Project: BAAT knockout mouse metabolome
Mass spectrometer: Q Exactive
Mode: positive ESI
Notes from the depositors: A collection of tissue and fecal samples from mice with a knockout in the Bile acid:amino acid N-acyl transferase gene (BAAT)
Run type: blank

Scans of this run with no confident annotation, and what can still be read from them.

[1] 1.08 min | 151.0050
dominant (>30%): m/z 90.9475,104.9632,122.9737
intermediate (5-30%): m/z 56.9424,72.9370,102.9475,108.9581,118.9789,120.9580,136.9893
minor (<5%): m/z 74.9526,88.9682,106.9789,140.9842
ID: Reads as inorganic or metal-containing ion.

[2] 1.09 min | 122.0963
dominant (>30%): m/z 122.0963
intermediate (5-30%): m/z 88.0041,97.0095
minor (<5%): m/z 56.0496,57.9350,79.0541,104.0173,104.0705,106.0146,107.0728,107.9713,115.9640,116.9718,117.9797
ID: Ion formula probably C8H12N+.

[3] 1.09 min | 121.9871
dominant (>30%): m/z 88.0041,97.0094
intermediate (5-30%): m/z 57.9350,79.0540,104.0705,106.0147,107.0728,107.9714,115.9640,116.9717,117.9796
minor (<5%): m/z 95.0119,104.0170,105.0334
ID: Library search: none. No formula scored well.

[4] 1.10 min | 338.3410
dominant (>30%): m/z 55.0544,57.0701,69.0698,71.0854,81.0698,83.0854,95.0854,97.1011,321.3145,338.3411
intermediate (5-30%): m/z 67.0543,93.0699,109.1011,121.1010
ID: Likely formula C22H43NO ([M+H]+, ion C22H44NO+). Likely class: Fatty Acyls.

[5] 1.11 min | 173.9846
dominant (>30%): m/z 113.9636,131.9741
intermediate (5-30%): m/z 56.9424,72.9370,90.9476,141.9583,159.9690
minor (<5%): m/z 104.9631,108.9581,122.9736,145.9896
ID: Reads as inorganic or metal-containing ion.

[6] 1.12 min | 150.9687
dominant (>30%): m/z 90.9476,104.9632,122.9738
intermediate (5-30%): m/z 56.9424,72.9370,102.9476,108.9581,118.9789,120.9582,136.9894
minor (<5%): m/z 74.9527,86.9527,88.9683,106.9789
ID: Reads as inorganic or metal-containing ion.

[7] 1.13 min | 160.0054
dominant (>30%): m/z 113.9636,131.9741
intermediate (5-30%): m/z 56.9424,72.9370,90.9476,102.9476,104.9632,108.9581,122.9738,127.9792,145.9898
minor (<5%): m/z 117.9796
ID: Reads as inorganic or metal-containing ion.

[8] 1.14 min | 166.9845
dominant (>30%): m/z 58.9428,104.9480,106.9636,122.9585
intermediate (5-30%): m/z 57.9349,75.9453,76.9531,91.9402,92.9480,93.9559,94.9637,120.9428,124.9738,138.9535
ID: Reads as inorganic or metal-containing ion.

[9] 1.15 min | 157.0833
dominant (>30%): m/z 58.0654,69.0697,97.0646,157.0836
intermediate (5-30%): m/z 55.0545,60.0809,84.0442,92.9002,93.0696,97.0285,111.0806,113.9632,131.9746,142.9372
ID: Ion formula probably C6H14NaO3+. This ion alone may not settle the call.

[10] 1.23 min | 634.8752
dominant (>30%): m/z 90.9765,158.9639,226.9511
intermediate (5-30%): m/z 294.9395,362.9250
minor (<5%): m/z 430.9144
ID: Reads as inorganic or metal-containing ion.

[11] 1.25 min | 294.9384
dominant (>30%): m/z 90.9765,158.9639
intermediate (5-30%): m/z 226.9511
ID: Reads as inorganic or metal-containing ion.

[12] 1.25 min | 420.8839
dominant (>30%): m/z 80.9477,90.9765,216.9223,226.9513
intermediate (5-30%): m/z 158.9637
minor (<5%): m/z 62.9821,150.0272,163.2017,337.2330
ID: Reads as inorganic or metal-containing ion.

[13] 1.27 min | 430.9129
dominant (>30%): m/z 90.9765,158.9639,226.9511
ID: Likely salt cluster ion: C6H6O12Na7+.

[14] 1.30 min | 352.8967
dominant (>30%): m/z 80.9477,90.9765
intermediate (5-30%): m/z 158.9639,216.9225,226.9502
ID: Reads as inorganic or metal-containing ion.

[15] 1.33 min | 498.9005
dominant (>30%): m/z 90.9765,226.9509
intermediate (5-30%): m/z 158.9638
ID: Likely salt cluster ion: C7H3O10F6Na6+.
